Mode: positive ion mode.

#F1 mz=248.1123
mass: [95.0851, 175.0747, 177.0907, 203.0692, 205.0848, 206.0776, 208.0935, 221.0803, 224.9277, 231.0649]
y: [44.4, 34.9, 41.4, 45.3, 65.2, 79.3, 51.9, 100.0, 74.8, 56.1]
Best ion formula, uncertain: C10H18NO6+. This scan alone may not settle the call. It comes off at 1.3 min.

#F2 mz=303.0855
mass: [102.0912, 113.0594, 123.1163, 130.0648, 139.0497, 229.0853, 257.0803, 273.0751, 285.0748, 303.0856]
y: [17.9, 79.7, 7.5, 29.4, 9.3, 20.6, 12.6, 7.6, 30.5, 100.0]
Likely formula C16H14O6 ([M+H]+, ion C16H15O6+). (p = 0.87). It comes off at 1.3 min.
Assigned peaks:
  113.0594: C6H9O2+
  229.0853: C14H13O3+ loss of C2H2O3
  257.0803: C15H13O4+ loss of CH2O2
  273.0751: C15H13O5+ loss of CH2O
  285.0748: C16H13O5+ loss of H2O
  303.0856: C16H15O6+ (precursor)

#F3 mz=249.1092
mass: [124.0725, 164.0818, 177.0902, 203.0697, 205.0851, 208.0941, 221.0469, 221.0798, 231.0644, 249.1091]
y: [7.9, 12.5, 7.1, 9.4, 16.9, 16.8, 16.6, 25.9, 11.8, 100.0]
Best ion formula, uncertain: C12H18NaO4+. This ion alone may not settle the call. It comes off at 1.6 min.

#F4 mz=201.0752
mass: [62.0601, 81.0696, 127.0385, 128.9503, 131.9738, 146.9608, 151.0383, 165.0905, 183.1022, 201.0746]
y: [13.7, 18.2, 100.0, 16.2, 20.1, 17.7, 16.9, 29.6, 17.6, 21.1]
Likely formula C9H12O5 ([M+H]+, ion C9H13O5+). It comes off at 1.8 min.

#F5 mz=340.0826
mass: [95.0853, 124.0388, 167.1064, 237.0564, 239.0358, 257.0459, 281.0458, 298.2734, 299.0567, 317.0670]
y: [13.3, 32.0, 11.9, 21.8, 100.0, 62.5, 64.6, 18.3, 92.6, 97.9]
Probably not a sample metabolite as such: iron adduct ion, FeC14H22NO5+. (p = 0.70). It comes off at 1.8 min.

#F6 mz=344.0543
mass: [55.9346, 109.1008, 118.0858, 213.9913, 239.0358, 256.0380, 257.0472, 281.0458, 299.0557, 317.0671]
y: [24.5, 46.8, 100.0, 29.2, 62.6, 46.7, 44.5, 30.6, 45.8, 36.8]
Probably not a sample metabolite as such: iron adduct ion, FeC13H20O7+. (p = 0.80). It comes off at 2.1 min.

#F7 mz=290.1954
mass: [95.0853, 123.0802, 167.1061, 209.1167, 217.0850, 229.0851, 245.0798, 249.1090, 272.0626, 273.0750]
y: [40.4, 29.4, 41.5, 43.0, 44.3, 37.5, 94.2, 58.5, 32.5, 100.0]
Best ion formula, uncertain: C14H28NO5+. This ion alone may not settle the call. Much of the strong signal is not assigned to this ion. It comes off at 2.1 min.

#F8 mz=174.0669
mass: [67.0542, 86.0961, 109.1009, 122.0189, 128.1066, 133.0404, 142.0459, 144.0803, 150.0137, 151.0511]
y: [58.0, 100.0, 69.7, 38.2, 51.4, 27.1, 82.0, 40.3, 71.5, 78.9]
Fragments with one fitting formula: 109.1009 C8H13+, 86.0961 C5H12N+, 67.0542 C5H7+. It comes off at 2.2 min.

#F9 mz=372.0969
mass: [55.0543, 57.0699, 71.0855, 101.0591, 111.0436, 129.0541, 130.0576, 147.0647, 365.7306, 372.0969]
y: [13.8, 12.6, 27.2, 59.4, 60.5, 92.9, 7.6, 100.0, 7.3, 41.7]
Fragments with one fitting formula: 147.0647 C6H11O4+, 129.0541 C6H9O3+, 111.0436 C6H7O2+, 101.0591 C5H9O2+, 71.0855 C5H11+, 57.0699 C4H9+, 55.0543 C4H7+. It comes off at 2.2 min.

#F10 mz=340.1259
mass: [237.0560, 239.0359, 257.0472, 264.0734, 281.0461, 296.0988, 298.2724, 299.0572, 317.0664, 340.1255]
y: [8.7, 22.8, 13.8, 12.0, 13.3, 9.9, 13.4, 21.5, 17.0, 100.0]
Unassigned. It comes off at 2.2 min.

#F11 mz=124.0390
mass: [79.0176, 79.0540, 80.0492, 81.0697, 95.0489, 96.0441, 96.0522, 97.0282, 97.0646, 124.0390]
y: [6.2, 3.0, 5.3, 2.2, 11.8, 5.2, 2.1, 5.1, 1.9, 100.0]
Composition C6H6NO2+; not identified further. It comes off at 2.3 min.

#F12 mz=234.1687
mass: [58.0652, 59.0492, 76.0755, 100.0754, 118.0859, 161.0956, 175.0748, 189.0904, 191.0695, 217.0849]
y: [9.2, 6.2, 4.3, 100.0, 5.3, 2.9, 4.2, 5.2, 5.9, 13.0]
Best ion formula, uncertain: C11H24NO4+. (p = 0.51). It comes off at 2.4 min.
Assigned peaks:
  58.0652: C3H8N+
  59.0492: C3H7O+
  76.0755: C3H10NO+
  100.0754: C5H10NO+
  118.0859: C5H12NO2+

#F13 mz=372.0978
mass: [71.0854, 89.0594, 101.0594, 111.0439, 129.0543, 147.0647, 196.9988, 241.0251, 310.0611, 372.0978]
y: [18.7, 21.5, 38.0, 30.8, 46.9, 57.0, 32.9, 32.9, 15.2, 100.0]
Fragments with one fitting formula: 147.0647 C6H11O4+, 129.0543 C6H9O3+, 111.0439 C6H7O2+, 101.0594 C5H9O2+, 89.0594 C4H9O2+, 71.0854 C5H11+. Tentative formulas, best first: C16H19N3NaO4S+ 0.26. It comes off at 2.7 min.

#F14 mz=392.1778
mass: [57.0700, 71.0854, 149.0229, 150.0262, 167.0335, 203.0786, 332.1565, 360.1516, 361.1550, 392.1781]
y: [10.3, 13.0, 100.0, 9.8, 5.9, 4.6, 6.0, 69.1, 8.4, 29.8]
Best ion formula, uncertain: C17H27N3NaO6+. This ion alone may not settle the call. (p = 0.86). It comes off at 2.7 min.
Assigned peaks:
  57.0700: C4H9+
  71.0854: C5H11+
  149.0229: C8H5O3+
  167.0335: C8H7O4+
  203.0786: C9H12N2NaO2+
  332.1565: C15H23N3NaO4+ loss of C2H4O2
  360.1516: C16H23N3NaO5+ loss of CH4O
  392.1781: C17H27N3NaO6+ (precursor)

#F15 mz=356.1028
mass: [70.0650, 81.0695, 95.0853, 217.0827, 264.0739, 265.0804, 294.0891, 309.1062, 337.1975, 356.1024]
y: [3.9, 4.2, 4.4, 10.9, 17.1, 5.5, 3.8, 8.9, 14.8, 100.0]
Fragments with one fitting formula: 95.0853 C7H11+, 81.0695 C6H9+, 70.0650 C4H8N+. It comes off at 2.8 min.

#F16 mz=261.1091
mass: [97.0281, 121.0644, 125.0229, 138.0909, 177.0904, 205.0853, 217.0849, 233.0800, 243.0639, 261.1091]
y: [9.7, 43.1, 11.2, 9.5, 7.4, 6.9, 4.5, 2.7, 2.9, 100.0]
Best ion formula, uncertain: C13H18NaO4+. This ion alone may not settle the call. (p = 0.87). It comes off at 3.1 min.
Assigned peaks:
  97.0281: C5H5O2+
  121.0644: C8H9O+
  125.0229: C6H5O3+
  177.0904: C11H13O2+ loss of C2H5NaO2
  205.0853: C12H13O3+ loss of CH5NaO
  261.1091: C13H18NaO4+ (precursor)

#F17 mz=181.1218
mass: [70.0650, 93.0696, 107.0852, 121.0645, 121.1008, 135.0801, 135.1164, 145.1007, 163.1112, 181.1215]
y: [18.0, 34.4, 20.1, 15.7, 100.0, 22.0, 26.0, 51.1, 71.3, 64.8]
Precursor loses H2O to 163.1112, 2 H2O to 145.1007, CH2O2 to 135.1164, C2H6O to 135.0801. Fragments with one fitting formula: 163.1112 C11H15O+, 135.1164 C10H15+, 135.0801 C9H11O+, 121.0645 C8H9O+, 107.0852 C8H11+, 93.0696 C7H9+. It comes off at 3.2 min.

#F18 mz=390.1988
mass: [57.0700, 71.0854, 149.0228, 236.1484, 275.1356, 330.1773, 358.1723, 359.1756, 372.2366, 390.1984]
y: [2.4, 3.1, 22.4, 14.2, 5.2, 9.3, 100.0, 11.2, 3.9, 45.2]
Best ion formula, uncertain: C18H29N3NaO5+. (p = 0.62). It comes off at 3.2 min.
Assigned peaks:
  149.0228: C8H5O3+
  236.1484: C10H22NO5+
  275.1356: C13H20N2NaO3+
  330.1773: C16H25N3NaO3+ loss of C2H4O2
  358.1723: C17H25N3NaO4+ loss of CH4O
  390.1984: C18H29N3NaO5+ (precursor)

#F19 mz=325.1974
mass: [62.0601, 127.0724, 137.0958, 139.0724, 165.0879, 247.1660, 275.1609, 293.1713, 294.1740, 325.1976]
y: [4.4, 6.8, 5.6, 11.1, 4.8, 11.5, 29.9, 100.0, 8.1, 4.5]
Precursor loses CH4O to 293.1713. It comes off at 3.2 min.

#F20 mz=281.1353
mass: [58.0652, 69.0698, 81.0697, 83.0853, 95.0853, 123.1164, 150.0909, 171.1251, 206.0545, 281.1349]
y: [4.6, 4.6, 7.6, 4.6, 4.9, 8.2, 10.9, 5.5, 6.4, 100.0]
Fragments with one fitting formula: 150.0909 C9H12NO+, 123.1164 C9H15+, 95.0853 C7H11+, 83.0853 C6H11+, 81.0697 C6H9+, 69.0698 C5H9+, 58.0652 C3H8N+. It comes off at 3.2 min.

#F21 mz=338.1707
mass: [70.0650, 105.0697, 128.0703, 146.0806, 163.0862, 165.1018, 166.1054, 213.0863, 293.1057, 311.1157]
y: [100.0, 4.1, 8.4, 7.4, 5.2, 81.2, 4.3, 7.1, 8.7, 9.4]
Fragments with one fitting formula: 165.1018 C9H13N2O+, 146.0806 C6H12NO3+, 128.0703 C6H10NO2+, 70.0650 C4H8N+. It comes off at 3.5 min.

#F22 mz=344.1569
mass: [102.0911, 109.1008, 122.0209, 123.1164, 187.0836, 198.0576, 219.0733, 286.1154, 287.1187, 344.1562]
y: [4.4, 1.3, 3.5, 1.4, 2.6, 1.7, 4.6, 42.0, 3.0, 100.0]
Best ion formula, uncertain: C16H23N3NaO4+. (p = 0.70). It comes off at 3.6 min.
Assigned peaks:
  102.0911: C5H12NO+
  122.0209: C4H5NNaO2+
  187.0836: C9H12N2NaO+
  219.0733: C9H12N2NaO3+
  286.1154: C13H17N3NaO3+ loss of C3H6O
  344.1562: C16H23N3NaO4+ (precursor)

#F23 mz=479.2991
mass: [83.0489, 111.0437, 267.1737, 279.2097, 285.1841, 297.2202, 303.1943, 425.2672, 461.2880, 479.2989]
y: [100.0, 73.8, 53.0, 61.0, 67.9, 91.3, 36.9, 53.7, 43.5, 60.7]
Likely formula C27H42O7 ([M+H]+, ion C27H43O7+). (p = 0.84). It comes off at 3.6 min.
Assigned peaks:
  83.0489: C5H7O+
  111.0437: C6H7O2+
  285.1841: C19H25O2+
  297.2202: C21H29O+
  303.1943: C19H27O3+
  425.2672: C27H37O4+ loss of 3 H2O
  461.2880: C27H41O6+ loss of H2O
  479.2989: C27H43O7+ (precursor)

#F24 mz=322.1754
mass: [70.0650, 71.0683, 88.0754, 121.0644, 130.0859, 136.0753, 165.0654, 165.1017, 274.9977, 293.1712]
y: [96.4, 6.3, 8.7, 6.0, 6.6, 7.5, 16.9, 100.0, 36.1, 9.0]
Likely formula C16H23N3O4 ([M+H]+, ion C16H24N3O4+). (p = 0.72). It comes off at 3.6 min.
Assigned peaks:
  70.0650: C4H8N+
  88.0754: C4H10NO+
  121.0644: C8H9O+
  130.0859: C6H12NO2+
  136.0753: C8H10NO+
  165.0654: C8H9N2O2+
  165.1017: C9H13N2O+

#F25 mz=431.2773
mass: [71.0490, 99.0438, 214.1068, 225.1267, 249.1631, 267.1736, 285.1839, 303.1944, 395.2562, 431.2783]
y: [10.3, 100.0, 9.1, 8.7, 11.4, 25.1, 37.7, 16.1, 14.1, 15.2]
Best ion formula, uncertain: C26H39O5+. (p = 0.59). It comes off at 3.6 min.
Assigned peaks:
  71.0490: C4H7O+
  99.0438: C5H7O2+
  225.1267: C16H17O+
  267.1736: C19H23O+
  285.1839: C19H25O2+
  303.1944: C19H27O3+
  395.2562: C26H35O3+ loss of 2 H2O
  431.2783: C26H39O5+ (precursor)

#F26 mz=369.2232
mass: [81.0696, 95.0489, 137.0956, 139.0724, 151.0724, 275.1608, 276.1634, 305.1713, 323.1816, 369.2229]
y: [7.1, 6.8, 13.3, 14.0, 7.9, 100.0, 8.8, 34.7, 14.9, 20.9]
Precursor loses C2H6O to 323.1816. Fragments with one fitting formula: 137.0956 C9H13O+, 95.0489 C6H7O+, 81.0696 C6H9+. It comes off at 3.6 min.

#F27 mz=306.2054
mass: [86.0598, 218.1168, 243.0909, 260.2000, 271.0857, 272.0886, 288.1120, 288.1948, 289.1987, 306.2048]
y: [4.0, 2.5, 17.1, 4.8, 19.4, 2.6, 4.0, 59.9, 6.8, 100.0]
Likely formula C18H27NO3 ([M+H]+, ion C18H28NO3+). (p = 0.84). It comes off at 3.8 min.
Assigned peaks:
  86.0598: C4H8NO+
  218.1168: C13H16NO2+ loss of C5H12O
  260.2000: C17H26NO+ loss of CH2O2
  288.1948: C18H26NO2+ loss of H2O
  306.2048: C18H28NO3+ (precursor)

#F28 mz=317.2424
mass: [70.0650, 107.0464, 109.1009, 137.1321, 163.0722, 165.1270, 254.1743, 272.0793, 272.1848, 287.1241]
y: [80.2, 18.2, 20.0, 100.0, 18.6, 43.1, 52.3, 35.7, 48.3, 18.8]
Precursor loses C2H7N to 272.1848. Fragments with one fitting formula: 137.1321 C10H17+, 109.1009 C8H13+, 70.0650 C4H8N+. Tentative formulas, best first: C16H33N2O4+ 0.32. It comes off at 3.8 min.

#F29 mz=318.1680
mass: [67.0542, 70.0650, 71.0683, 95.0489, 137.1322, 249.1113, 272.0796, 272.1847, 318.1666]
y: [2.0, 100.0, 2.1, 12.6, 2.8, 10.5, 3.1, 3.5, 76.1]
Fragments with one fitting formula: 95.0489 C6H7O+, 70.0650 C4H8N+. Tentative formulas, best first: C18H24NO4+ 0.33. It comes off at 3.9 min.

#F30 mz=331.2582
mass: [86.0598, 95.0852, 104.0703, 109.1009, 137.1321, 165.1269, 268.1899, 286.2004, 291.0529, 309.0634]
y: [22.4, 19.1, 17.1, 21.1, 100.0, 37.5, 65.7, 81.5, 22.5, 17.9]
Best ion formula, uncertain: C17H35N2O4+. This ion alone may not settle the call. (p = 0.58). It comes off at 3.9 min.
Assigned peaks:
  86.0598: C4H8NO+
  95.0852: C7H11+
  104.0703: C4H10NO2+
  109.1009: C8H13+
  137.1321: C10H17+
  165.1269: C11H17O+
  268.1899: C15H26NO3+ loss of C2H9NO
  286.2004: C15H28NO4+ loss of C2H7N

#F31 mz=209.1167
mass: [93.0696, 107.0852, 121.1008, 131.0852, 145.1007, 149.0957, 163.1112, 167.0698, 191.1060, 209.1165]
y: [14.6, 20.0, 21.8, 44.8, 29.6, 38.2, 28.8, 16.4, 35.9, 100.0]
Composition C12H17O3+; not identified further. (p = 1.00). It comes off at 4.0 min.
Assigned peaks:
  93.0696: C7H9+
  107.0852: C8H11+
  131.0852: C10H11+ loss of C2H6O3
  145.1007: C11H13+ loss of CH2O2 + H2O
  149.0957: C10H13O+ loss of C2H4O2
  163.1112: C11H15O+ loss of CH2O2
  167.0698: C9H11O3+ loss of C3H6
  191.1060: C12H15O2+ loss of H2O
  209.1165: C12H17O3+ (precursor)

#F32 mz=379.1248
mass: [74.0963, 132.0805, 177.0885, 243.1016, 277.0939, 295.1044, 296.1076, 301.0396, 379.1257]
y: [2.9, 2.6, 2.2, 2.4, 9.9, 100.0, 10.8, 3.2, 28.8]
Best ion formula, uncertain: C19H20N2NaO5+. This ion alone may not settle the call. (p = 0.68). It comes off at 4.1 min.
Assigned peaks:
  277.0939: C15H14N2NaO2+
  295.1044: C15H16N2NaO3+ loss of C4H4O2
  379.1257: C19H20N2NaO5+ (precursor)

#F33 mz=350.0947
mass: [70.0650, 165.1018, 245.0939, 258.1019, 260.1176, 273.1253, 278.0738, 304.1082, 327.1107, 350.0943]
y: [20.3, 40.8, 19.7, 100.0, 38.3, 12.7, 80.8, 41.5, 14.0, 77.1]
Tentative formulas, best first: C19H16N3O2S+ 0.71. If right, neutral C19H15N3O2S, [M+H]+. Assuming C19H16N3O2S+: fragment formulas: 304.1082 C18H14N3O2+, 278.0738 C16H12N3S+, 260.1176 C17H14N3+, 258.1019 C17H12N3+, 70.0650 C4H8N+. It comes off at 4.1 min.

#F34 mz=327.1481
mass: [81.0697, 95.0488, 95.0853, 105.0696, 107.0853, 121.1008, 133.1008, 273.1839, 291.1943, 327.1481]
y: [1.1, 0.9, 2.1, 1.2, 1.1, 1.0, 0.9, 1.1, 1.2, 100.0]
Fragments with one fitting formula: 133.1008 C10H13+, 107.0853 C8H11+, 105.0696 C8H9+, 95.0853 C7H11+, 95.0488 C6H7O+, 81.0697 C6H9+. It comes off at 4.1 min.

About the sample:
Sample origin: Alternaria
Mass spectrometer: Q Exactive
Sample: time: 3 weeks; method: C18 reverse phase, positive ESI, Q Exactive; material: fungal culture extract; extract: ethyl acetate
Data set: Chemical and Genetic Fungal Diversity
